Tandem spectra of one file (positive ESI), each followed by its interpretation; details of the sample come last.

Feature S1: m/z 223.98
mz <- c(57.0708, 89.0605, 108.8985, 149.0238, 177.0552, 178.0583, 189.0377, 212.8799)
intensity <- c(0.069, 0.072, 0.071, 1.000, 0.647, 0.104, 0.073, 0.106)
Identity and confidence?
No formula scored well. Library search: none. Retention 0.4 min.

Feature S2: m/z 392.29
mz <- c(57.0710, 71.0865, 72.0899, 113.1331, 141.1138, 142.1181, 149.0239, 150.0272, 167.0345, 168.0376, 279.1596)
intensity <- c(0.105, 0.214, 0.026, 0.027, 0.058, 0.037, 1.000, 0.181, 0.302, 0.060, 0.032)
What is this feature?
Low-mass fragments fit 141.1138 C6H13N4+, 71.0865 C5H11+. No formula scored well. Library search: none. Retention 0.9 min.

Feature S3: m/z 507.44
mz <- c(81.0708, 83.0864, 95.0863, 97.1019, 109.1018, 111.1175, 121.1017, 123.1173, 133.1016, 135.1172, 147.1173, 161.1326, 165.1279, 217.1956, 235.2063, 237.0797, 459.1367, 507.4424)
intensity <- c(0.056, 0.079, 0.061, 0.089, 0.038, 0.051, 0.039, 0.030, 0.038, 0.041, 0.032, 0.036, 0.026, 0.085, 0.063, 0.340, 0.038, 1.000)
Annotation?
Low-mass fragments fit 161.1326 C12H17+, 147.1173 C11H15+, 135.1172 C10H15+, 133.1016 C10H13+, 123.1173 C9H15+, 121.1017 C9H13+, 111.1175 C8H15+, 109.1018 C8H13+, 97.1019 C7H13+, 95.0863 C7H11+, 83.0864 C6H11+, 81.0708 C6H9+. No formula scored well. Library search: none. Retention 1.2 min.

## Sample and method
Mass spectrometer: Q Exactive
Preparation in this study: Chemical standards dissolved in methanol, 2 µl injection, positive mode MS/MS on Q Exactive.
Extract: methanol
Run type: standard
Material: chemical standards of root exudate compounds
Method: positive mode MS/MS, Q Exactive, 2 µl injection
Data set: Library of exudate compounds
Accession: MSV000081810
